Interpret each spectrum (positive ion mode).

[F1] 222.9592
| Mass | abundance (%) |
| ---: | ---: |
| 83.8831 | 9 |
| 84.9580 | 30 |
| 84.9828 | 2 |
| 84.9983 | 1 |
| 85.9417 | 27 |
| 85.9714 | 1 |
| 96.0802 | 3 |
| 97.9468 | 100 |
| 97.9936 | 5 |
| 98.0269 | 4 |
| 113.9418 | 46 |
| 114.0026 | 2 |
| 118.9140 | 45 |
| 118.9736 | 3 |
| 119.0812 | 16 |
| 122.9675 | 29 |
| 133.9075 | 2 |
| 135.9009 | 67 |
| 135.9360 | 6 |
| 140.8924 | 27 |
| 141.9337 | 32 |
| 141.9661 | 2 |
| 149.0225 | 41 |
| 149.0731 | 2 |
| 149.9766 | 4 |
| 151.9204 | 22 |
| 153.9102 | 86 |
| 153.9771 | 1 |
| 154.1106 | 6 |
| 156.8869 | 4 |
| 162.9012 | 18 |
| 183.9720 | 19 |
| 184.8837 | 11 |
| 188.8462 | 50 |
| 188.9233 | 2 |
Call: Reads as inorganic or metal-containing ion. It comes off at 23.2 min.

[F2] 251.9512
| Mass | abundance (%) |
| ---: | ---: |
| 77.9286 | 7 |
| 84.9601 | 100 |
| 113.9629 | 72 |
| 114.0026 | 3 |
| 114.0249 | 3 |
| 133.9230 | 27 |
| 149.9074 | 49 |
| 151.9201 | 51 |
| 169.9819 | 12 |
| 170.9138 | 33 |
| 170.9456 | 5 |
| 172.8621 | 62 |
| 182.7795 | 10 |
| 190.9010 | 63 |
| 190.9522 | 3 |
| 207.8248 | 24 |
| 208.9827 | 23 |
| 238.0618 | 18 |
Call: Reads as inorganic or metal-containing ion. It comes off at 23.3 min.

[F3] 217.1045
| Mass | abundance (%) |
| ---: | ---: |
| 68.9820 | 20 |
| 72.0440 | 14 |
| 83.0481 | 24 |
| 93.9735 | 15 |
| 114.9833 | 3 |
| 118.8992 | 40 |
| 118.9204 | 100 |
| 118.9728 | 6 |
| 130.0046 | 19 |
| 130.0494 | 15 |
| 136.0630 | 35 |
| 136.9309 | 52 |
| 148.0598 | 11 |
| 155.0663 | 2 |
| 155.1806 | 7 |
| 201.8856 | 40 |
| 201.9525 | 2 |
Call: Small ions: 72.0440 C3H6NO+. It comes off at 23.7 min.

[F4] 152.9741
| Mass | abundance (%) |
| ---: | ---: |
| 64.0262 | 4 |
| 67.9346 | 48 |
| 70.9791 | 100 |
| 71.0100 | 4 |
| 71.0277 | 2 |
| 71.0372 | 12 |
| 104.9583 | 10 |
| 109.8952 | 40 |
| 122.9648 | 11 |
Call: Reads as inorganic or metal-containing ion. It comes off at 23.7 min.

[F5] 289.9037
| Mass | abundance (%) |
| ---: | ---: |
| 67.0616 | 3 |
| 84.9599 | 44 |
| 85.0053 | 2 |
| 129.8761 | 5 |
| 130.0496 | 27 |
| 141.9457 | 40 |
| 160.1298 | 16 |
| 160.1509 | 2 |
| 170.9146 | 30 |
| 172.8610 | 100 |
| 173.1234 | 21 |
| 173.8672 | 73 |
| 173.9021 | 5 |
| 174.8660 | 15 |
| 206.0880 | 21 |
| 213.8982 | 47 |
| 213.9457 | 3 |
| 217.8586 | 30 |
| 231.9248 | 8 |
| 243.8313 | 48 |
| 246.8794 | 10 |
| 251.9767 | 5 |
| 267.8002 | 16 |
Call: Reads as inorganic or metal-containing ion. It comes off at 23.7 min.

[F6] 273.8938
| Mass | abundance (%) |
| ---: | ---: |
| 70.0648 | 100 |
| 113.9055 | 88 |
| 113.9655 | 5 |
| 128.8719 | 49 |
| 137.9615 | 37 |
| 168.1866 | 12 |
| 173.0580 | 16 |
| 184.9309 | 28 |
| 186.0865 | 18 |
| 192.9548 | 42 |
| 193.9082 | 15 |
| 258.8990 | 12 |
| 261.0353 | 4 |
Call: Reads as inorganic or metal-containing ion. It comes off at 23.8 min.

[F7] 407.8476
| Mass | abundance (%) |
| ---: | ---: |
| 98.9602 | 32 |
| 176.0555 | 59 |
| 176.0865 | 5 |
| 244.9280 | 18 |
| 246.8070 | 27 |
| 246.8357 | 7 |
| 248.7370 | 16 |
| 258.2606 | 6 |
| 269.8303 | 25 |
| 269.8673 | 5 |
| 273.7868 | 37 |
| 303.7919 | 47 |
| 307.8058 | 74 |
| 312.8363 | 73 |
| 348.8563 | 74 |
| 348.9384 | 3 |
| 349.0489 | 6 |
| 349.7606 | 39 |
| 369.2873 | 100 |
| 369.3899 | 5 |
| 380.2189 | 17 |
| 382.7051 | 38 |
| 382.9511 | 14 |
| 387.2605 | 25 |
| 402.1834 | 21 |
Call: Reads as inorganic or metal-containing ion. It comes off at 23.8 min.

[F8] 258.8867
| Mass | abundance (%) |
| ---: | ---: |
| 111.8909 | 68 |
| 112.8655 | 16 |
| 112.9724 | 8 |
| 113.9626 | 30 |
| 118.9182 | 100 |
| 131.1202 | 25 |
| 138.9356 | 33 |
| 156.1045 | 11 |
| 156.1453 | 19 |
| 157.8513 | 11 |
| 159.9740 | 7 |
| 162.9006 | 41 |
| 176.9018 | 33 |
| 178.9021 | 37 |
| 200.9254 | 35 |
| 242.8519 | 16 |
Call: Reads as inorganic or metal-containing ion. It comes off at 23.8 min.

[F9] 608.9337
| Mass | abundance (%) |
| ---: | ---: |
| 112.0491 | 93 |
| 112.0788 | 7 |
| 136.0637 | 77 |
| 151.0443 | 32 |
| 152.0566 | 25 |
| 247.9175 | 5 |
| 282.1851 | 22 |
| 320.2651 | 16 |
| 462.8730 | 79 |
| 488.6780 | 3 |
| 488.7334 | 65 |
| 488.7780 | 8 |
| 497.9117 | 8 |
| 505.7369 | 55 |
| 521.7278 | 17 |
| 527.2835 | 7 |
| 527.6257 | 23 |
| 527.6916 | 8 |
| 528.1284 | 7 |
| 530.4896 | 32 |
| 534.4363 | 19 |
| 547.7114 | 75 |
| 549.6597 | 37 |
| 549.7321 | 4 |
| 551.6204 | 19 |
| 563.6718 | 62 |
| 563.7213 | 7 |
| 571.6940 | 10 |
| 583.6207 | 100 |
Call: Reads as inorganic or metal-containing ion. It comes off at 23.8 min.

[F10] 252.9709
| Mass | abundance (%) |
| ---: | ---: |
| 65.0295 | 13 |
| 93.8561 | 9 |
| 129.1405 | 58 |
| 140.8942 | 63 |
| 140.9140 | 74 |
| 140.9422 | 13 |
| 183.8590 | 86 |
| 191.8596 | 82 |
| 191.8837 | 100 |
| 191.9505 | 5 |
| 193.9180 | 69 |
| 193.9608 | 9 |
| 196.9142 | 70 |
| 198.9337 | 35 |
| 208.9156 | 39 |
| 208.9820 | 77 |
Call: Reads as inorganic or metal-containing ion. It comes off at 24.0 min.

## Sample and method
Sample origin: Homo sapiens
Acquired on: 6540 Q-TOF LC/MS
Time: 16 h
Material: MAIT cells (CD161+ TCR Va7.2+), intracellular extract
Treatment: IL-12/IL-18 cytokines
Study: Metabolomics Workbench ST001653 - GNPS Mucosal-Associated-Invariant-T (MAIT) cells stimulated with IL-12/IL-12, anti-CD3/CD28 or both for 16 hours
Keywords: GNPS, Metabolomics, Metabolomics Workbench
